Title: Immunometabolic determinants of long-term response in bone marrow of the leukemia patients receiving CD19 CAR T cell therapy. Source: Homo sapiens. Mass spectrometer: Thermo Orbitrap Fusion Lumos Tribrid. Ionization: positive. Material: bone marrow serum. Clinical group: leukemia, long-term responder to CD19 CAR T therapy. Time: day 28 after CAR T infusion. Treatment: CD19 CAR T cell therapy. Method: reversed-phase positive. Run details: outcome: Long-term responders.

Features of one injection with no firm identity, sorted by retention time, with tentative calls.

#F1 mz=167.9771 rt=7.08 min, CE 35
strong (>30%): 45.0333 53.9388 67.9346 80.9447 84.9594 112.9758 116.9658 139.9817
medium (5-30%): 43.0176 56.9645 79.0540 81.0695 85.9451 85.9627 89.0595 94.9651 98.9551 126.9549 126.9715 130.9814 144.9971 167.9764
Reads as inorganic or metal-containing ion. (p = 0.80)

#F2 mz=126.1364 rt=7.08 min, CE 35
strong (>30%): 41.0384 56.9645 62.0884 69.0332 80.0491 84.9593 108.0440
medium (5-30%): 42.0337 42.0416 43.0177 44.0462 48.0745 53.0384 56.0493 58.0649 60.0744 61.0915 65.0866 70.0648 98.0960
Formula: undetermined. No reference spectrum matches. The spectrum may be mixed.

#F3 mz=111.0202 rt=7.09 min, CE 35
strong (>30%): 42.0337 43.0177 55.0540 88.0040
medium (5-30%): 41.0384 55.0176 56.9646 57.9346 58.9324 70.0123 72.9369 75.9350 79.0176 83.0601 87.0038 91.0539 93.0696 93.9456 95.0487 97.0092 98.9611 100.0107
Fragments with one fitting formula: 55.0176 C3H3O+, 43.0177 C2H3O+. Formula: undetermined. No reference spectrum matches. The spectrum may be mixed.

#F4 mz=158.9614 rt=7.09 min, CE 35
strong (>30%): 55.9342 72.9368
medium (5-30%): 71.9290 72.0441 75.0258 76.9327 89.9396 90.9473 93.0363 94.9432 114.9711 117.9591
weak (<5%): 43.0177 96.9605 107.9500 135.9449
Reads as inorganic or metal-containing ion. (p = 0.80)

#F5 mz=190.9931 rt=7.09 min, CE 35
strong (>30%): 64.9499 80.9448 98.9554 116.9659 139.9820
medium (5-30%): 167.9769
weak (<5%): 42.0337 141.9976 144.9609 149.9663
Reads as inorganic or metal-containing ion. (p = 0.80)

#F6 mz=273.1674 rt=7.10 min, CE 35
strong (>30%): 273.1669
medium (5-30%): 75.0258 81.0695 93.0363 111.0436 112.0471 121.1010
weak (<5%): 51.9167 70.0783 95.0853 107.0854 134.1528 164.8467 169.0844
The ion is C12H26NaO5+. This ion alone may not settle the call.

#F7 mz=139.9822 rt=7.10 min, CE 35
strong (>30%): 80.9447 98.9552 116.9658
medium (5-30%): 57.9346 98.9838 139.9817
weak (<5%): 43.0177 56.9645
Reads as inorganic or metal-containing ion. (p = 0.80)

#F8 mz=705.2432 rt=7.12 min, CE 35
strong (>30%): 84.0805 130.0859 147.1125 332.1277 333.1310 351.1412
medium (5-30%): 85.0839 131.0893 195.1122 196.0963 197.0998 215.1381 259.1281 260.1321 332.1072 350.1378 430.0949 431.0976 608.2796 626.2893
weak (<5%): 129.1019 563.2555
Fragments with one fitting formula: 147.1125 C6H15N2O2+, 130.0859 C6H12NO2+, 84.0805 C5H10N+. Commonly read as 84.0805 (lysine or pipecolate immonium), though other structures fit. Formula: undetermined. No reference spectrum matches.

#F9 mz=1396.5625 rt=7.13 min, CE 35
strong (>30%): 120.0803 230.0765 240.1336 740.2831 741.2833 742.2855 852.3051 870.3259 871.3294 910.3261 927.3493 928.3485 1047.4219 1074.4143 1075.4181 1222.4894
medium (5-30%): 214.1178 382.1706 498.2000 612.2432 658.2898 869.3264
Fragments with one fitting formula: 120.0803 C8H10N+. Commonly read as 120.0803 (phenylalanine immonium), though other structures fit. Formula: undetermined. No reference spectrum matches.

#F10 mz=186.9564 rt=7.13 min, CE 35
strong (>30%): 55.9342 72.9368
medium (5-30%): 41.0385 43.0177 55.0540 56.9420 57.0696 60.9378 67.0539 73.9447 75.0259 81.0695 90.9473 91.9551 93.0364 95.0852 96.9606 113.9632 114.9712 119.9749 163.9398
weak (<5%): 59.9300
Reads as inorganic or metal-containing ion. (p = 0.80)

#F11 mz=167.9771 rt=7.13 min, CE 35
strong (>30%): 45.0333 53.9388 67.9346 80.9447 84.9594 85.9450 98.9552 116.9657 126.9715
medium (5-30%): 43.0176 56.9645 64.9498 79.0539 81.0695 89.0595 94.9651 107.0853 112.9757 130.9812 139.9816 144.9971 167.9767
Reads as inorganic or metal-containing ion. (p = 0.80)

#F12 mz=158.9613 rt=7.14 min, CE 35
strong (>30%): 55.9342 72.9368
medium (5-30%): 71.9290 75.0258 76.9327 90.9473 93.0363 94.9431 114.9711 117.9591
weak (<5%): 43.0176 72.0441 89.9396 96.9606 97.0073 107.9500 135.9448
Reads as inorganic or metal-containing ion. (p = 0.80)

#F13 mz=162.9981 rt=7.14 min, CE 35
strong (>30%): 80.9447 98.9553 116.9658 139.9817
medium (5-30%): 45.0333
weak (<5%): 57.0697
Reads as inorganic or metal-containing ion. (p = 0.80)

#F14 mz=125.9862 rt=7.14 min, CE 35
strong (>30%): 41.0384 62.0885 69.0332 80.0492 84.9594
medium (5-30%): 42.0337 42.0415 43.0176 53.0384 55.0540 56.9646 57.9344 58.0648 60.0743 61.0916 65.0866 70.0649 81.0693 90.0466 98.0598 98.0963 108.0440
Formula: undetermined. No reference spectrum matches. The spectrum may be mixed.

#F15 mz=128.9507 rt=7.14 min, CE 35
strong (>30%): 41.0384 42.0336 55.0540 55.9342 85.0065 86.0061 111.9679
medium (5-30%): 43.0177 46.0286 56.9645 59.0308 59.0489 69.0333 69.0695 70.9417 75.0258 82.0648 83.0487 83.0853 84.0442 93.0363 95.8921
Ion formula probably C2H3Cl2O2+. This spectrum alone may not be enough to confirm it. Much of the strong signal is not assigned to this ion.
